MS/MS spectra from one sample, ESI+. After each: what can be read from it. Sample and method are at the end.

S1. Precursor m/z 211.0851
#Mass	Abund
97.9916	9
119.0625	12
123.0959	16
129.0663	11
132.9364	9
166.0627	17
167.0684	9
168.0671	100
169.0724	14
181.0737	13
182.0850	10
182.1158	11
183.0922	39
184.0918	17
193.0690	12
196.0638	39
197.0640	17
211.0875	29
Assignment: Composition C13H11N2O+; not identified further. A better scan would help confirm this. tR 2.1 min.

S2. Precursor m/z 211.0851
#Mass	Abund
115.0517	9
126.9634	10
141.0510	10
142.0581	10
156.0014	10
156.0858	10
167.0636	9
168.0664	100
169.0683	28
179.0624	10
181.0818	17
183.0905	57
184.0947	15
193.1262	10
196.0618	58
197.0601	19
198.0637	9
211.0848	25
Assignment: Ion C13H11N2O+, likely [M+H]+ of C13H10N2O; structure open. A better scan would help confirm this. (p = 0.88). tR 2.1 min.
Structure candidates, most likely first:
- Pyocyanin, C[n+]1c2ccccc2nc2c([O-])cccc21 as [M+H]+, p=0.23
- C[n+]1c2ccccc2nc2cc(O)ccc21 as [M]+, p=0.09
- not listed, p=0.68
Peaks:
- 211.0848 precursor
- 196.0618 C12H8N2O+•
- 183.0905 C12H11N2+ (CO lost)
- 168.0664 C11H8N2+•

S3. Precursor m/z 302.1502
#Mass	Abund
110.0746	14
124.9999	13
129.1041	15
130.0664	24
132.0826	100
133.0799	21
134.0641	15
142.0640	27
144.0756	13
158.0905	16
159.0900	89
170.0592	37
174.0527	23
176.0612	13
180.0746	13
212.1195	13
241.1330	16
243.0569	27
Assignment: Fragments with one fitting formula: 144.0756 C5H10N3O2+, 142.0640 C10H8N+. tR 3.7 min.

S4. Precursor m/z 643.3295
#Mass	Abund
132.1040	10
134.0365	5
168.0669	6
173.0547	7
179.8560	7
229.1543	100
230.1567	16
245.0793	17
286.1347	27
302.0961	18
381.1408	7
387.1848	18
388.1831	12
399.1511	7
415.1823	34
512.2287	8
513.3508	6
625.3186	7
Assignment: Fragments with one fitting formula: 173.0547 C6H9N2O4+. Tentative formulas, best first: C33H47N4O9+ (86% of fragment height). tR 3.7 min.

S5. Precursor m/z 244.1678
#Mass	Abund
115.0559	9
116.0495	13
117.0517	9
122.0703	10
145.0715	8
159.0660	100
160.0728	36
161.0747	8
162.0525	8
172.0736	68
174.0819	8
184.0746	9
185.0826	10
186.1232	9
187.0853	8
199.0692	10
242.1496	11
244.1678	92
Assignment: Ion C16H22NO+, likely [M+H]+ of C16H21NO; structure open. Much of the strong signal is not assigned to this ion. tR 4.9 min.

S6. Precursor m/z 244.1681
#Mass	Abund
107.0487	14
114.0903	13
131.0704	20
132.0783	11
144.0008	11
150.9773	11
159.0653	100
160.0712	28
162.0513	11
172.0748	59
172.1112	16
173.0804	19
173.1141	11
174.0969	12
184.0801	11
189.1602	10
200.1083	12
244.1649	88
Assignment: Fragments with one fitting formula: 172.1112 C12H14N+. tR 5.0 min.

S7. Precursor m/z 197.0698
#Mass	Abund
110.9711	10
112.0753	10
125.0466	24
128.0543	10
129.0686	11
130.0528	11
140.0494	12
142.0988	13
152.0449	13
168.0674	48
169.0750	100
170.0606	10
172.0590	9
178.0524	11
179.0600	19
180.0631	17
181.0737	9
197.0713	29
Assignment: Ion C12H9N2O+, likely [M+H]+ of C12H8N2O; structure open. (p = 0.84). tR 5.0 min.
Structure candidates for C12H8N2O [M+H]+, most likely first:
- 2-Phenazinol, O=c1ccc2nc3ccccc3[nH]c-2c1, p=0.15
- not listed, p=0.85
Peaks:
- 197.0713 precursor
- 179.0600 C12H7N2+ (H2O lost)
- 170.0606 C11H8NO+ (HCN lost)
- 169.0750 C11H9N2+ (CO lost)
- 168.0674 C11H8N2+•
- 140.0494 C10H6N+ (C2H3NO lost)
- 130.0528 C8H6N2+•
- 129.0686 C10H9+ (C2N2O lost)

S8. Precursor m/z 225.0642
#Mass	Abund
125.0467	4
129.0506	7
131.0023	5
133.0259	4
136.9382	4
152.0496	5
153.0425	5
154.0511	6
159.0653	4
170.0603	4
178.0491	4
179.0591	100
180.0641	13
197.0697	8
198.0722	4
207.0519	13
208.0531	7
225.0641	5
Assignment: [M+H]+ of C13H8N2O2; best candidate, uncertain: phenazine-1-carboxylic acid, O=C(O)c1cccc2nc3ccccc3nc12. Class: Diazanaphthalenes. (p = 0.58). tR 5.1 min.
Structure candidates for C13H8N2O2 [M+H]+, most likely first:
- phenazine-1-carboxylic acid, O=C(O)c1cccc2nc3ccccc3nc12, p=0.58
- not listed, p=0.42
Peaks:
- 225.0641 precursor
- 197.0697 C12H9N2O+ (CO lost)
- 179.0591 C12H7N2+ (CH2O2 lost)
- 170.0603 C11H8NO+ (C2HNO lost)
- 152.0496 C11H6N+ (C2H3NO2 lost)

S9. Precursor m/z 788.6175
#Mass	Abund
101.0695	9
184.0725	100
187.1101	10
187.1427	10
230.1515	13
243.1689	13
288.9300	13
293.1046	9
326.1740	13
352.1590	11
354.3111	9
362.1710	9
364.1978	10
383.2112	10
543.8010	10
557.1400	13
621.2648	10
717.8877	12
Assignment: Ion formula probably C44H87NO8P+. A better scan would help confirm this. (p = 0.73). tR 5.3 min.
Peaks:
- 362.1710 C16H29NO6P+
- 326.1740 C20H24NO3+
- 230.1515 C15H20NO+
- 187.1101 C13H15O+
- 184.0725 C5H15NO4P+

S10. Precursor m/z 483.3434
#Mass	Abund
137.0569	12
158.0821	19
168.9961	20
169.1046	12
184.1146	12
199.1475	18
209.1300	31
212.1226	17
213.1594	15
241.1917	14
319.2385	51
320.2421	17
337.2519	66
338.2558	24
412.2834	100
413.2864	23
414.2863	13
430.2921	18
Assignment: [M+NH4]+ of C26H43NO6; a weak lead is glycocholic acid, CC(CCC(=O)NCC(=O)O)C1CCC2C3C(O)CC4CC(O)CCC4(C)C3CC(O)C12C or something close to it. Class: Steroids and steroid derivatives. (p = 0.58). tR 5.4 min.
Peaks:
- 430.2921 C26H40NO4+ (2 H2O + NH3 lost)
- 412.2834 C26H38NO3+ (H9NO3 lost)
- 337.2519 C24H33O+
- 241.1917 C13H25N2O2+
- 213.1594 C11H21N2O2+
- 199.1475 C15H19+
- 158.0821 C10H10N2+•

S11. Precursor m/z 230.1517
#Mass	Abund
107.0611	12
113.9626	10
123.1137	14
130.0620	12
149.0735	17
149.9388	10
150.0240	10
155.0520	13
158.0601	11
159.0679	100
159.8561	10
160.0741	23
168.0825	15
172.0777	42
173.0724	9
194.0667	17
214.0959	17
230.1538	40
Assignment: Ion C15H20NO+, likely [M+H]+ of C15H19NO; structure open. Much of the strong signal is not assigned to this ion. tR 5.5 min.

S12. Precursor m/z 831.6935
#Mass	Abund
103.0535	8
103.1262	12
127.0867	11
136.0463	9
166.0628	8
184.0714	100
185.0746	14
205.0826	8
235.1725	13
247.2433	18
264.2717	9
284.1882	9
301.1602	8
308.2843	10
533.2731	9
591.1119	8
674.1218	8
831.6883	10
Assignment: A weak lead: SM 42:1;O3, C47H95N2O7P, [M+H]+. A better scan would help confirm this. (p = 0.66). tR 5.6 min.
Peaks:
- 831.6883 precursor
- 184.0714 C5H15NO4P+
- 166.0628 C5H13NO3P+
- 127.0867 C6H11N2O+
- 103.0535 C8H7+

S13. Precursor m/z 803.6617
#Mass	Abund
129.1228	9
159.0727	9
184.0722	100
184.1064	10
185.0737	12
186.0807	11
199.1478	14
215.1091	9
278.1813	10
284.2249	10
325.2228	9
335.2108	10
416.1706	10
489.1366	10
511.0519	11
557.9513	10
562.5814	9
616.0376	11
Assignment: A weak lead: SM 40:0;O4, C45H93N2O8P, [M+H-H2O]+. A better scan would help confirm this. (p = 0.69). tR 5.6 min.
Peaks:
- 199.1478 C15H19+
- 184.0722 C5H15NO4P+

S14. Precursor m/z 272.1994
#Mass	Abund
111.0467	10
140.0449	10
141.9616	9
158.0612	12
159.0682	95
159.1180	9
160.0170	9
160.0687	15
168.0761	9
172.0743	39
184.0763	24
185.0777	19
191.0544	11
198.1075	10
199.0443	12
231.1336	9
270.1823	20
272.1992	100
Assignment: Ion C18H26NO+, likely [M+H]+ of C18H25NO; structure open. tR 5.7 min.

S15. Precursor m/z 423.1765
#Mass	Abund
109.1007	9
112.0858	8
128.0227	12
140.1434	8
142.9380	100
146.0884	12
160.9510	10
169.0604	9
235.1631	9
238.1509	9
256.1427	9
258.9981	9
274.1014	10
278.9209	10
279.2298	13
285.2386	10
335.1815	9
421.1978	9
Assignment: Fragments with one fitting formula: 140.1434 C9H18N+, 109.1007 C8H13+. tR 5.9 min.

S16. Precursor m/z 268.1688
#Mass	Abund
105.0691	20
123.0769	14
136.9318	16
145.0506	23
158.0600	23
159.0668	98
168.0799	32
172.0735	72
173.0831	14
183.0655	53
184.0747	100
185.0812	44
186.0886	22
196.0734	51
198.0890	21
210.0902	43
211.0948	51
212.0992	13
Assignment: Fragments with one fitting formula: 105.0691 C8H9+. tR 6.1 min.

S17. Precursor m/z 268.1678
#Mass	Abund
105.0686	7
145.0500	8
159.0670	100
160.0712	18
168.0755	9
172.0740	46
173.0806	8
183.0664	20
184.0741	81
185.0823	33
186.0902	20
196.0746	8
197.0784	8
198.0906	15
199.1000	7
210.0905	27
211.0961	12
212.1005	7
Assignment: Tentative formulas, best first: C18H22NO+ (65% of fragment height). If right, neutral C18H21NO, [M+H]+. If C18H22NO+: fragments: 210.0905 C14H12NO+, 198.0906 C13H12NO+, 196.0746 C13H10NO+, 186.0902 C12H12NO+, 184.0741 C12H10NO+, 172.0740 C11H10NO+, 105.0686 C8H9+. tR 6.3 min.

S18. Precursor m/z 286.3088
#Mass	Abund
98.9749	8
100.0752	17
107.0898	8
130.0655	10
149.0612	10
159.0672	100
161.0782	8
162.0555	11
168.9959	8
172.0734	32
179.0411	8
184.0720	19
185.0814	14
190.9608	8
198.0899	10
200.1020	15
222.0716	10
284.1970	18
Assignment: Ion formula probably C18H40NO+. Much of the strong signal is not assigned to this ion. tR 6.5 min.

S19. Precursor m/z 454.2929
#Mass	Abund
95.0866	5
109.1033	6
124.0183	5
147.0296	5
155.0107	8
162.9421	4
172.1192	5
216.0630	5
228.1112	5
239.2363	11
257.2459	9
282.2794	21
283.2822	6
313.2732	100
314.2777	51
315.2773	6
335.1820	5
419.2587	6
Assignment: Likely the lipid LPE 16:0 (C21H44NO7P, [M+H]+). (p = 0.79). tR 6.8 min.
Peaks:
- 313.2732 C19H37O3+
- 282.2794 C18H36NO+
- 257.2459 C16H33O2+
- 239.2363 C16H31O+
- 216.0630 C5H15NO6P+
- 155.0107 C3H8O5P+

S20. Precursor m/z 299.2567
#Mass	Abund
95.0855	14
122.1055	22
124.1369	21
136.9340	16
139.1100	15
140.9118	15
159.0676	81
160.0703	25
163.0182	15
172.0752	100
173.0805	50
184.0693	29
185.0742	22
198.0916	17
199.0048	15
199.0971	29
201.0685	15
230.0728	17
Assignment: Fragments with one fitting formula: 95.0855 C7H11+. tR 6.9 min.

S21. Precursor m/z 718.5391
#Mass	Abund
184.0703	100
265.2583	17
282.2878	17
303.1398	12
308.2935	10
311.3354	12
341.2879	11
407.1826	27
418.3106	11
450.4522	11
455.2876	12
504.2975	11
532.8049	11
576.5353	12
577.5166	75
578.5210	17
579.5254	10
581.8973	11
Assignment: Ion formula probably C39H77NO8P+. A better scan would help confirm this. tR 6.9 min.

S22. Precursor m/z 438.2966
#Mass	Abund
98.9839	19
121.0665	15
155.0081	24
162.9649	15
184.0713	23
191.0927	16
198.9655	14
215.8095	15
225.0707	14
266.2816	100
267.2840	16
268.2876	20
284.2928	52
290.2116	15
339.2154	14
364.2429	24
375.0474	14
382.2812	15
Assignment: Ion formula probably C21H45NO6P+. A better scan would help confirm this. tR 6.9 min.

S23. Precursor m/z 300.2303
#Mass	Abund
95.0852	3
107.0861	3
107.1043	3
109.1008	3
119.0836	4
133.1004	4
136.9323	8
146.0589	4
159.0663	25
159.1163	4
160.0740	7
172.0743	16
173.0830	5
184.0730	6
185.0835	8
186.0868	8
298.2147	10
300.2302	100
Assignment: Ion C20H30NO+, likely [M+H]+ of C20H29NO; structure open. Class: Quinolines and derivatives. (p = 0.73). tR 7.2 min.
Structure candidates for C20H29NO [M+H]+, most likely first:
- 2-Undecyl-4(1H)-quinolinone, CCCCCCCCCCCc1cc(=O)c2ccccc2[nH]1, p=0.43
- not listed, p=0.57
Peaks:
- 300.2302 precursor
- 173.0830 C11H11NO+•
- 172.0743 C11H10NO+
- 160.0740 C10H10NO+
- 159.1163 C12H15+
- 159.0663 C10H9NO+•
- 146.0589 C9H8NO+
- 133.1004 C10H13+
- 109.1008 C8H13+
- 107.0861 C8H11+
- 95.0852 C7H11+

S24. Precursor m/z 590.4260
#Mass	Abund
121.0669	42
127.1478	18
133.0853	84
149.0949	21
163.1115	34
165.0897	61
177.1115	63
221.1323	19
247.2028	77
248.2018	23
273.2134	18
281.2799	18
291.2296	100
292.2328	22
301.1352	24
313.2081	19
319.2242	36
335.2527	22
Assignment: Ion formula probably C31H60NO9+. A better scan would help confirm this. (p = 0.73). tR 7.3 min.
Peaks:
- 319.2242 C20H31O3+
- 291.2296 C19H31O2+
- 221.1323 C17H17+
- 165.0897 C10H13O2+
- 163.1115 C11H15O+
- 149.0949 C10H13O+
- 127.1478 C9H19+

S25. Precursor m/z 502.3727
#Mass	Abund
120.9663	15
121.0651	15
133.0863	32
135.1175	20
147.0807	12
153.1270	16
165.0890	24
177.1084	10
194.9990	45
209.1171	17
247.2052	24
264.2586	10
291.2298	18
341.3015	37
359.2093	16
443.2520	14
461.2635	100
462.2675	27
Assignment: Ion formula probably C27H52NO7+. A better scan would help confirm this. Much of the strong signal is not assigned to this ion. tR 7.3 min.

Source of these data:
Source: Homo sapiens
MS platform: maXis
Run details: material: cystic fibrosis sputum; dose: pH 7; treatment: culture in medium at set pH; clinical group: cystic fibrosis
Dataset: WinCF pH Experiment Dec 2015
Tags: Cystic Fibrosis
